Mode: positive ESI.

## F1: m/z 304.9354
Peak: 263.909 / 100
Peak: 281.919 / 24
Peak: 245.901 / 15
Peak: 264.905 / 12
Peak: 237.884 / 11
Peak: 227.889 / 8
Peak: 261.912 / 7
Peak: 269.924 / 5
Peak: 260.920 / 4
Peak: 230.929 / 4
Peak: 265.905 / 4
Likely inorganic or metal-containing ion. Estimated probability 0.80. tR 0.2 min.

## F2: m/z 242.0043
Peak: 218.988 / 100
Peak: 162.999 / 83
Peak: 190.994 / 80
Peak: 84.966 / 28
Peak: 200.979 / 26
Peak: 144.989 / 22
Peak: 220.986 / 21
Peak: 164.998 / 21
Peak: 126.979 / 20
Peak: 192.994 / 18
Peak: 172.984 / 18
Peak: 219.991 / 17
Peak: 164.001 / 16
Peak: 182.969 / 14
Likely inorganic or metal-containing ion. Estimated probability 0.80. tR 0.3 min.

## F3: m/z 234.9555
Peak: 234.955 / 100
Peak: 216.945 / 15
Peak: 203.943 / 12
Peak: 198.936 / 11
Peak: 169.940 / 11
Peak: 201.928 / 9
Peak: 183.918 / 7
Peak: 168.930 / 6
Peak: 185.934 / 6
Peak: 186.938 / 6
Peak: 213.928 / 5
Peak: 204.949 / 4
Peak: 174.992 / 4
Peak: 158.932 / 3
Likely inorganic or metal-containing ion. Estimated probability 0.80. tR 0.0 min.

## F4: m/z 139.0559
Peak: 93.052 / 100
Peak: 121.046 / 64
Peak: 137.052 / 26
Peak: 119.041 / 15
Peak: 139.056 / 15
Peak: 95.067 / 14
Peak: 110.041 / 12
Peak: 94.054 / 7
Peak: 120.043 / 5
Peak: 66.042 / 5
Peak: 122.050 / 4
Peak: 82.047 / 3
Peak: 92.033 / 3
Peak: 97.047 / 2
Neutral losses: H2O to 121.046, CO2 to 95.067, CH2O2 to 93.052. tR 0.4 min.

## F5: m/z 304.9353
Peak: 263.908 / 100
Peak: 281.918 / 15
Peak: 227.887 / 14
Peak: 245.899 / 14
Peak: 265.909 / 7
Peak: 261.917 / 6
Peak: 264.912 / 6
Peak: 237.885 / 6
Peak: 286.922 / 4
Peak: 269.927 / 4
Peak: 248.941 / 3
Likely inorganic or metal-containing ion. Estimated probability 0.80. tR 0.2 min.

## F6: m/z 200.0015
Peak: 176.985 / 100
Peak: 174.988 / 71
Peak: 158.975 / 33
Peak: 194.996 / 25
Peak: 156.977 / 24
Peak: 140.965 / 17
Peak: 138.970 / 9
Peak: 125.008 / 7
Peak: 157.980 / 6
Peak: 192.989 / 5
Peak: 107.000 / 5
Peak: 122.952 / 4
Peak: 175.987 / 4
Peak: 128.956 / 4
Likely inorganic or metal-containing ion. Estimated probability 0.80. tR 0.1 min.

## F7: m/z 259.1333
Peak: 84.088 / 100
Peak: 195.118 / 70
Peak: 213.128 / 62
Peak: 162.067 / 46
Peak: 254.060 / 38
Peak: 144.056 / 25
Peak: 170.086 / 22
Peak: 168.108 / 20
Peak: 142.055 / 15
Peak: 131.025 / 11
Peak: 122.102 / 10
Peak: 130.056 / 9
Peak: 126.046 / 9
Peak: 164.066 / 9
Neutral losses: CH2O2 to 213.128, CH2O2 + H2O to 195.118. tR 0.5 min.

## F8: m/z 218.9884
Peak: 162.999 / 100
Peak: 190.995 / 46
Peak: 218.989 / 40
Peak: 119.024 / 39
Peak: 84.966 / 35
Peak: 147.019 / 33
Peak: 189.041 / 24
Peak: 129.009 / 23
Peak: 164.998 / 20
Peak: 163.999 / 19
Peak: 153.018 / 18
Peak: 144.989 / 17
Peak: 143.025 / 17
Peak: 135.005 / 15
Neutral losses: CO to 190.995, C2H2O3 to 144.989. tR 0.4 min.

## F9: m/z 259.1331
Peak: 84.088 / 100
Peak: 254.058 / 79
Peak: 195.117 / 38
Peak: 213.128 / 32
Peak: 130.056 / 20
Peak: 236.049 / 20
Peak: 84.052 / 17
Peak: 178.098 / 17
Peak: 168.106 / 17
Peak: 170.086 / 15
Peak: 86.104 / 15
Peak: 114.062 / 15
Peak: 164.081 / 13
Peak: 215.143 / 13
Neutral losses: CO2 to 215.143, CH2O2 to 213.128, CH2O2 + H2O to 195.117. tR 0.6 min.

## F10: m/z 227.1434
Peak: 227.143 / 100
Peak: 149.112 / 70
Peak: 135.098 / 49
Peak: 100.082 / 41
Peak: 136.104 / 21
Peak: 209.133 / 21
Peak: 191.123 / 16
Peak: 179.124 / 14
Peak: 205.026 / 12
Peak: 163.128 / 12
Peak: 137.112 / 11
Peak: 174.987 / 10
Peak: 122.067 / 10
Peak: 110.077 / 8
Neutral losses: H2O to 209.133, 2 H2O to 191.123, CH2O2 + H2O to 163.128. tR 0.5 min.

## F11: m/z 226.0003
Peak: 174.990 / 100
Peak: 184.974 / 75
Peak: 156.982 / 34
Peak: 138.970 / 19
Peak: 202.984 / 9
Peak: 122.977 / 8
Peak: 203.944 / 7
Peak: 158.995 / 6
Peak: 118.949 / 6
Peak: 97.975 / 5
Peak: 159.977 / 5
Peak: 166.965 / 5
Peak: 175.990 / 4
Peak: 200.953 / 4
Likely inorganic or metal-containing ion. Estimated probability 0.80. tR 0.2 min.

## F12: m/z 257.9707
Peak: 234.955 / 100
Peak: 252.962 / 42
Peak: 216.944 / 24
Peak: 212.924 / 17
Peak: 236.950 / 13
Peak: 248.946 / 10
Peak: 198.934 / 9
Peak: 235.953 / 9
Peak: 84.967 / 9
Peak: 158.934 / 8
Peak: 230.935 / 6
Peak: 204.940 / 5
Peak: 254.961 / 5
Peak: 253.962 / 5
Likely inorganic or metal-containing ion. Estimated probability 0.80. tR 0.0 min.

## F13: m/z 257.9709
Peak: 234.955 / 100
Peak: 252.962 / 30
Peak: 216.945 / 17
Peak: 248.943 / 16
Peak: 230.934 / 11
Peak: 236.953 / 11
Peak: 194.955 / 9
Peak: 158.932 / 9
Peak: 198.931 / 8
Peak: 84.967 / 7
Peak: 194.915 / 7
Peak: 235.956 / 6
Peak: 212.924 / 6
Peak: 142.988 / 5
Likely inorganic or metal-containing ion. Estimated probability 0.80. tR 0.1 min.

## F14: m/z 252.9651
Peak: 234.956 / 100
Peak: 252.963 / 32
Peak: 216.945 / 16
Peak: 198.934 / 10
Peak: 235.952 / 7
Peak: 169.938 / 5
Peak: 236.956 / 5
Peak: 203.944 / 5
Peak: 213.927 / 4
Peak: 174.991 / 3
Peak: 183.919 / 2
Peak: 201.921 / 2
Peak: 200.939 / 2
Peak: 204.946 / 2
Likely inorganic or metal-containing ion. Estimated probability 0.80. tR 0.0 min.

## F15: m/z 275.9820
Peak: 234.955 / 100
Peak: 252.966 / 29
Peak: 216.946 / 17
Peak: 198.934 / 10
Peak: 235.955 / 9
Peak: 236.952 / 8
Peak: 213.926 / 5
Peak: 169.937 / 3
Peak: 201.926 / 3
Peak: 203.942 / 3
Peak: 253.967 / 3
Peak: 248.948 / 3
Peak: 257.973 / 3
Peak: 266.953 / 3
Likely inorganic or metal-containing ion. Estimated probability 0.80. tR 0.1 min.

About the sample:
Sample origin: Mus musculus
Instrument: impact
Material: feces
Treatment: Trypanosoma cruzi infection (CL+Luc)
Extract: 50% methanol
Latitude and longitude as deposited: 32.84 N, 117.26 W
Health: Chagas disease (infected)
Method: LC-MS C18 positive ESI, maXis Impact
Infection phase: post
Time: day 90 post-infection
Accession: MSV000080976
